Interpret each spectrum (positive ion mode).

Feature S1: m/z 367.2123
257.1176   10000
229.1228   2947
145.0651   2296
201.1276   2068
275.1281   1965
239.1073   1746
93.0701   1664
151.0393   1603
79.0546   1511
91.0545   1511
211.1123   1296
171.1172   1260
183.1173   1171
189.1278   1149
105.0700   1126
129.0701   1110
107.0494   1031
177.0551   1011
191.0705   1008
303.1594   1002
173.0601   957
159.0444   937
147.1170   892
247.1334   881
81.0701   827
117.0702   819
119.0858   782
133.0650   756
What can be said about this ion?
Ion C20H31O6+, likely [M+H]+ of C20H30O6; structure open. Another ion of the same compound would help confirm this. RT 13.3 min.

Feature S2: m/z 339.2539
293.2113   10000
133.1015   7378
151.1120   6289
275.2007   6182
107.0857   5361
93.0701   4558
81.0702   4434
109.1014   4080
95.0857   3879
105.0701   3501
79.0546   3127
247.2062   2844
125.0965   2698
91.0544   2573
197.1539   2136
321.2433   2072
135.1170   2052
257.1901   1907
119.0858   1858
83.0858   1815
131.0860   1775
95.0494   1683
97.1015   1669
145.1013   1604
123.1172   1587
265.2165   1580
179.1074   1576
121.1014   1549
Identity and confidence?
Losses from the precursor: H2O to 321.2433, C2H6O to 293.2113. Tentatively the lipid FA 18:3;O2 ethyl ester (C20H34O4, [M+H]+). RT 13.3 min.

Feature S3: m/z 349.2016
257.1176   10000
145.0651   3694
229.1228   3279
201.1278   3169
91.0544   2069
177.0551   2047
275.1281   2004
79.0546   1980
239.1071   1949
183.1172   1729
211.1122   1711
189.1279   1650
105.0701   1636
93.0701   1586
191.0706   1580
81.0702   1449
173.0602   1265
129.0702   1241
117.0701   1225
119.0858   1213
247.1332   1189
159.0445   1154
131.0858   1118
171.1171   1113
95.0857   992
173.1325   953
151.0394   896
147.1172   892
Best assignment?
Ion formula probably C20H29O5+. RT 13.3 min.

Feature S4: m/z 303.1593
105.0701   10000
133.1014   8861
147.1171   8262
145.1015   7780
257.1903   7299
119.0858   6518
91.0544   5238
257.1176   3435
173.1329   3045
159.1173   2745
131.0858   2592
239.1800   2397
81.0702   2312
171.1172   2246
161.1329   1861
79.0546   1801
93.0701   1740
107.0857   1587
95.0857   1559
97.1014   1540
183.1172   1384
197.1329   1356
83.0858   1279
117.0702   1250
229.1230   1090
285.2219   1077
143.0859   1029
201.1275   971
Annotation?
Losses from the precursor: C2H6O to 257.1176, C5H8O4 to 171.1172. Fragment formulas: 147.1171 C11H15+, 145.1015 C11H13+, 119.0858 C9H11+, 105.0701 C8H9+. Ion formula probably C18H23O4+. RT 13.3 min.

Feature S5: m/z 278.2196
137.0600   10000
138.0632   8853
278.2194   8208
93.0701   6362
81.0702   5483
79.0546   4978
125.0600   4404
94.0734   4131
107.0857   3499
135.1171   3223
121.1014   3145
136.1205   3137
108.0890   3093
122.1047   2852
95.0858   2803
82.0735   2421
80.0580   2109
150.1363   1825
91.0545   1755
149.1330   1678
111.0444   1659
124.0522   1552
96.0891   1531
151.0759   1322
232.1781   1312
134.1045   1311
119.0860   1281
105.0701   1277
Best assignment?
Losses from the precursor: C2H6O to 232.1781. Ion formula C18H29O2+; adduct and structure open. Likely class: Fatty Acyls. The selected precursor is its M+1 isotope peak. RT 13.4 min.

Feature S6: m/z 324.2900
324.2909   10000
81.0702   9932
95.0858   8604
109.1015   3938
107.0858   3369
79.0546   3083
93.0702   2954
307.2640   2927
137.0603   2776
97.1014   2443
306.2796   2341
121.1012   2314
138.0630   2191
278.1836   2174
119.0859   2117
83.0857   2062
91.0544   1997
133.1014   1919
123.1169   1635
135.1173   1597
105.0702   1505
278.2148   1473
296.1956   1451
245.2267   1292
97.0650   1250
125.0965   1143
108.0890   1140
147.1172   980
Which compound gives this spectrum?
Losses from the precursor: NH3 to 307.2640, H2O to 306.2796. Ion C20H38NO2+, likely [M+H]+ of C20H37NO2; structure open. RT 13.4 min.

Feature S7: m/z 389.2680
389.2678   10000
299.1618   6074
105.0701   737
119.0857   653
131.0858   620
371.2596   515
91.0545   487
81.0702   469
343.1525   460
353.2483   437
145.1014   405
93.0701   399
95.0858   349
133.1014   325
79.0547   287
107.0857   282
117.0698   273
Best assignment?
Fragments with one fitting formula: 131.0858 C10H11+, 119.0857 C9H11+, 105.0701 C8H9+. No confident formula. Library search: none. RT 13.4 min.

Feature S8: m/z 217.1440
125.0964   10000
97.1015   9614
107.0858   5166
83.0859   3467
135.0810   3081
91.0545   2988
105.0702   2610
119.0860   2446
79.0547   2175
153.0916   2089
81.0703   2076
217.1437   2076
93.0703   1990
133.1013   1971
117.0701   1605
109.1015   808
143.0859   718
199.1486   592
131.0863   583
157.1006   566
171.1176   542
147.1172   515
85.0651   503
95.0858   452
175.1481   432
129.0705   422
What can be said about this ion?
Tentatively the lipid MG 8:0;O (C11H22O5, [M+H-H2O]+). RT 13.4 min.

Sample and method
Species named by the depositors: Solanum lycopersicum
Mass spectrometer: Q Exactive
Preparation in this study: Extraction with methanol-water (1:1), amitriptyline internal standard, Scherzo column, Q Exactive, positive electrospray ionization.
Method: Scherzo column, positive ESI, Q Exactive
Material: soil
Extract: methanol-water (1:1)
Dataset: Tomato Endophyte Positive Mode
Accession: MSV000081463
